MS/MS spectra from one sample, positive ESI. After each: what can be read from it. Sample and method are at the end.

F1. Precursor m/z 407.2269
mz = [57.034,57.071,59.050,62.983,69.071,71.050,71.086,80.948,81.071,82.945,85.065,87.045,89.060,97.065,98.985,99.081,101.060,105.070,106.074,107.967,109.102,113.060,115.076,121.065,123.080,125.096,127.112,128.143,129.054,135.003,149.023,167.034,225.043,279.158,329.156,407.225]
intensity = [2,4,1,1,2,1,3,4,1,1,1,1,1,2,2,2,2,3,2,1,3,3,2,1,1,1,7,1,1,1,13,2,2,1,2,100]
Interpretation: Fragments with one fitting formula: 128.143 C8H18N+, 127.112 C8H15O+, 121.065 C8H9O+, 115.076 C6H11O2+, 113.060 C6H9O2+, 109.102 C8H13+, 105.070 C8H9+, 101.060 C5H9O2+, 99.081 C6H11O+, 97.065 C6H9O+, 89.060 C4H9O2+, 87.045 C4H7O2+, 85.065 C5H9O+, 81.071 C6H9+, 71.086 C5H11+, 71.050 C4H7O+, 69.071 C5H9+, 59.050 C3H7O+, 57.034 C3H5O+. Retention time: 1.0 min.

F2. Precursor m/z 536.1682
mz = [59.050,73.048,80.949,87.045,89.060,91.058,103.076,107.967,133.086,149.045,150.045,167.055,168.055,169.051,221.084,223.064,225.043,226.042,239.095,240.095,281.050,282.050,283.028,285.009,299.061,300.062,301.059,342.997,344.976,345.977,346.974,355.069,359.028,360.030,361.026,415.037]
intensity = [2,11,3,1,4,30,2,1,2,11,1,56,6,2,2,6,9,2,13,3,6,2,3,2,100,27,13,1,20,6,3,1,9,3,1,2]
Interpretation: Likely siloxane background ion. Retention time: 1.0 min.

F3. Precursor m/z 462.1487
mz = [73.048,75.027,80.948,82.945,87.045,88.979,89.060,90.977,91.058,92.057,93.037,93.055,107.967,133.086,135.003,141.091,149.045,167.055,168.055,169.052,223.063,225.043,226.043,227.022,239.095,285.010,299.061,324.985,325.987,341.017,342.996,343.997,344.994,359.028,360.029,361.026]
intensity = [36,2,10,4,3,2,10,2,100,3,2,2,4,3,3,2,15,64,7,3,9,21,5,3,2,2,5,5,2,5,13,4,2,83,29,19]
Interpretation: Likely siloxane background ion. Retention time: 1.1 min.

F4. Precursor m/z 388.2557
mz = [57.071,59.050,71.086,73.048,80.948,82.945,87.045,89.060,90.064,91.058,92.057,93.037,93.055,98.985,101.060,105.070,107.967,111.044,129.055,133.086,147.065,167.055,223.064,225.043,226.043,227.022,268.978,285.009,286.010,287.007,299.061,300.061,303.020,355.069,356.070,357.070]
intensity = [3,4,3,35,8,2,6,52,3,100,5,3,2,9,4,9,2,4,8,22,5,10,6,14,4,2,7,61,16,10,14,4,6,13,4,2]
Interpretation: Fragments with one fitting formula: 129.055 C6H9O3+, 105.070 C8H9+, 89.060 C4H9O2+, 87.045 C4H7O2+. Retention time: 1.1 min.

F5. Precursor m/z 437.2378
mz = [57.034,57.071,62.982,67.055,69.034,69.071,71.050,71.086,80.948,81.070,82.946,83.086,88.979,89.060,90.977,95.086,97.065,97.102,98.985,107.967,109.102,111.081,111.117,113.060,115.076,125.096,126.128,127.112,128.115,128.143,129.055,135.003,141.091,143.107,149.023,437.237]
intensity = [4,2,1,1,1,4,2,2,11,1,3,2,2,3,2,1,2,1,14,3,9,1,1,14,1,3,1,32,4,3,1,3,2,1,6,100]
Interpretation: Fragments with one fitting formula: 127.112 C8H15O+, 125.096 C8H13O+, 113.060 C6H9O2+, 109.102 C8H13+, 97.065 C6H9O+, 89.060 C4H9O2+, 83.086 C6H11+, 71.086 C5H11+, 71.050 C4H7O+, 69.071 C5H9+, 57.034 C3H5O+. Retention time: 1.1 min.

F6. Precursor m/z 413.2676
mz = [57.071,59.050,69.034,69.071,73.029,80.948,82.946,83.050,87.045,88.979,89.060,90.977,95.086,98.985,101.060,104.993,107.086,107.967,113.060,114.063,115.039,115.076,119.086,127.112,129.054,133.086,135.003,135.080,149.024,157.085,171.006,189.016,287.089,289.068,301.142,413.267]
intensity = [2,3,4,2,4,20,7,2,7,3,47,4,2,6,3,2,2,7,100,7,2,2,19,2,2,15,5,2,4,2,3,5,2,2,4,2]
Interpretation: Fragments with one fitting formula: 119.086 C9H11+, 113.060 C6H9O2+, 89.060 C4H9O2+, 87.045 C4H7O2+. Retention time: 1.1 min.

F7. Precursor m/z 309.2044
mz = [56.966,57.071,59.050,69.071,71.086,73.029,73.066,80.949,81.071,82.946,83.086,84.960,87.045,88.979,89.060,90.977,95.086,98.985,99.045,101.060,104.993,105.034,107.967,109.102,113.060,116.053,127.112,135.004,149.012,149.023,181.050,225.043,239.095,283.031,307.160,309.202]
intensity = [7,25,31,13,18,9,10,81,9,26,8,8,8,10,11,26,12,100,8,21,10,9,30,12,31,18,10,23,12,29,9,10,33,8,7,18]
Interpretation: Fragments with one fitting formula: 127.112 C8H15O+, 113.060 C6H9O2+, 109.102 C8H13+, 101.060 C5H9O2+, 99.045 C5H7O2+, 95.086 C7H11+, 89.060 C4H9O2+, 87.045 C4H7O2+, 83.086 C6H11+, 81.071 C6H9+, 73.066 C4H9O+, 73.029 C3H5O2+, 71.086 C5H11+, 69.071 C5H9+. Retention time: 1.1 min.

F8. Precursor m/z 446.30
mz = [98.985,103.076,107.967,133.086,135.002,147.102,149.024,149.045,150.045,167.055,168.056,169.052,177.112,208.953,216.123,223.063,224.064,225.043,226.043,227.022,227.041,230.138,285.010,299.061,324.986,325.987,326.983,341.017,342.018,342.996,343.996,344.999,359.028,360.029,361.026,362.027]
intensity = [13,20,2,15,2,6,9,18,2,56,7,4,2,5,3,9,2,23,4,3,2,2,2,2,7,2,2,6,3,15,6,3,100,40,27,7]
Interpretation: Likely siloxane background ion. Retention time: 1.1 min.

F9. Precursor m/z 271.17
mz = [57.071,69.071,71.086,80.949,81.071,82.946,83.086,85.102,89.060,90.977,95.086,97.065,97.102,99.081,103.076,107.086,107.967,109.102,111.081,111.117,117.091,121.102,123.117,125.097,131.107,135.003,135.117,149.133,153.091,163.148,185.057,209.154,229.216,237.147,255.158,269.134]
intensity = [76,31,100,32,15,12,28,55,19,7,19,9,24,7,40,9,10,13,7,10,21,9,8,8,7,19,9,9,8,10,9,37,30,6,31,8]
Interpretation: Fragments with one fitting formula: 149.133 C11H17+, 125.097 C8H13O+, 123.117 C9H15+, 121.102 C9H13+, 111.117 C8H15+, 111.081 C7H11O+, 109.102 C8H13+, 107.086 C8H11+, 99.081 C6H11O+, 97.102 C7H13+, 97.065 C6H9O+, 95.086 C7H11+, 89.060 C4H9O2+, 85.102 C6H13+, 83.086 C6H11+, 81.071 C6H9+, 71.086 C5H11+, 69.071 C5H9+. Retention time: 1.1 min.

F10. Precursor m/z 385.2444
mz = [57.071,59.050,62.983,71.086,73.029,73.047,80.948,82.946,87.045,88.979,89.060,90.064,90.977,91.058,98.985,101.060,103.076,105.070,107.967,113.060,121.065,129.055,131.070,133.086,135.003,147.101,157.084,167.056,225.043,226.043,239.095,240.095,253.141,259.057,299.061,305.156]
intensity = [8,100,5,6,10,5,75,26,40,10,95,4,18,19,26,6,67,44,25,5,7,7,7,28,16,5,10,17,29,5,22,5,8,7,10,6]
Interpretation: Fragments with one fitting formula: 131.070 C6H11O3+, 121.065 C8H9O+, 113.060 C6H9O2+, 105.070 C8H9+, 103.076 C5H11O2+, 101.060 C5H9O2+, 89.060 C4H9O2+, 87.045 C4H7O2+, 73.029 C3H5O2+, 71.086 C5H11+, 59.050 C3H7O+, 57.071 C4H9+. Retention time: 1.1 min.

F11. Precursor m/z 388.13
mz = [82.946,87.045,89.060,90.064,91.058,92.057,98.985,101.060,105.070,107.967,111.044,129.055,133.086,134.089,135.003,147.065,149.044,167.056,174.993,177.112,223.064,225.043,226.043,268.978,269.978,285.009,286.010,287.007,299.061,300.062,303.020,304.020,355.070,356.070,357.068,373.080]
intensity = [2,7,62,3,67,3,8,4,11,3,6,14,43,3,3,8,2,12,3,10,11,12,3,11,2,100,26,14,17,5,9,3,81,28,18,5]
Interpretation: Fragments with one fitting formula: 129.055 C6H9O3+, 111.044 C6H7O2+, 105.070 C8H9+, 89.060 C4H9O2+, 87.045 C4H7O2+. Retention time: 1.1 min.

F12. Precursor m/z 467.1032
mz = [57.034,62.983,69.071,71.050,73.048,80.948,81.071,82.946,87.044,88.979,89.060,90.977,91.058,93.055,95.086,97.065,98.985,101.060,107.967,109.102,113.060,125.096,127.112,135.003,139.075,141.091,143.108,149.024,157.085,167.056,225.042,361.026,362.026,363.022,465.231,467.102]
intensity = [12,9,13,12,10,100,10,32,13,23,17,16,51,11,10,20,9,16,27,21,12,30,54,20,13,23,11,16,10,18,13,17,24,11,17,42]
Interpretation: Fragments with one fitting formula: 143.108 C8H15O2+, 127.112 C8H15O+, 125.096 C8H13O+, 113.060 C6H9O2+, 109.102 C8H13+, 101.060 C5H9O2+, 97.065 C6H9O+, 95.086 C7H11+, 93.055 C3H9O3+, 89.060 C4H9O2+, 87.044 C4H7O2+, 81.071 C6H9+, 71.050 C4H7O+, 69.071 C5H9+, 57.034 C3H5O+. Retention time: 1.1 min.

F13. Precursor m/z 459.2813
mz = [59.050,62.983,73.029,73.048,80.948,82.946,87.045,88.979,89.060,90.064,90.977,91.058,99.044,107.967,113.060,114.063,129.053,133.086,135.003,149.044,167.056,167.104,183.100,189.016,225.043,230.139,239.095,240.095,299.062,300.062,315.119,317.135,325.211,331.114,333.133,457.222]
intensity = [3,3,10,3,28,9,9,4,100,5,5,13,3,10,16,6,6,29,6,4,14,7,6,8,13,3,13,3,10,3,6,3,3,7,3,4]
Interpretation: Fragments with one fitting formula: 113.060 C6H9O2+, 89.060 C4H9O2+, 87.045 C4H7O2+, 73.029 C3H5O2+. Retention time: 1.1 min.

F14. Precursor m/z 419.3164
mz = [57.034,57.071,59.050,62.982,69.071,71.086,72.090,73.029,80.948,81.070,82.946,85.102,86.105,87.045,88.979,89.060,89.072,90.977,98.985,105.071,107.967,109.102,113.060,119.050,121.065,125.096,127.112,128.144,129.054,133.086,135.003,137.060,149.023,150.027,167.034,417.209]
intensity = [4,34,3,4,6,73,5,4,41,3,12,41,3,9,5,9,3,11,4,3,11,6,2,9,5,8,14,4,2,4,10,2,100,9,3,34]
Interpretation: Fragments with one fitting formula: 127.112 C8H15O+, 125.096 C8H13O+, 109.102 C8H13+, 89.060 C4H9O2+, 87.045 C4H7O2+, 85.102 C6H13+, 71.086 C5H11+, 69.071 C5H9+. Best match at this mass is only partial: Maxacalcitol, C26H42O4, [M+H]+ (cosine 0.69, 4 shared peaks). Retention time: 1.1 min.

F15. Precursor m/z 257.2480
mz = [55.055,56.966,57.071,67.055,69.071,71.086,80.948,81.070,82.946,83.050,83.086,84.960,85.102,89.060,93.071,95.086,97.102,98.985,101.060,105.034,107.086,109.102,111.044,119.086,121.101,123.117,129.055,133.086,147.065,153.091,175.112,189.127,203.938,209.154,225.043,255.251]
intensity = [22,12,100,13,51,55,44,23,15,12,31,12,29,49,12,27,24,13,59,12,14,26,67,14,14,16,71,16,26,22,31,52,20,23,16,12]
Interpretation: Fragments with one fitting formula: 101.060 C5H9O2+, 97.102 C7H13+, 89.060 C4H9O2+, 85.102 C6H13+, 83.086 C6H11+, 71.086 C5H11+, 69.071 C5H9+. Retention time: 1.1 min.

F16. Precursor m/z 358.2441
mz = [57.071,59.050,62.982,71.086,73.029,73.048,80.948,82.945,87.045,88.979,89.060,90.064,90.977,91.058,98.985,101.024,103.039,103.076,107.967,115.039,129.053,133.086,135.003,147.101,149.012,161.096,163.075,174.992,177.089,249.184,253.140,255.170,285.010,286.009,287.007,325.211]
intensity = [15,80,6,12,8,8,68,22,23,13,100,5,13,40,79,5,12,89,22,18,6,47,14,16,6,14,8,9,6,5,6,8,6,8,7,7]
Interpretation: Fragments with one fitting formula: 115.039 C5H7O3+, 103.076 C5H11O2+, 103.039 C4H7O3+, 89.060 C4H9O2+, 87.045 C4H7O2+, 73.029 C3H5O2+, 71.086 C5H11+, 59.050 C3H7O+, 57.071 C4H9+. Retention time: 1.1 min.

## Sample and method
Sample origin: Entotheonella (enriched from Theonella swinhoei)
Acquired on: Q Exactive
Study: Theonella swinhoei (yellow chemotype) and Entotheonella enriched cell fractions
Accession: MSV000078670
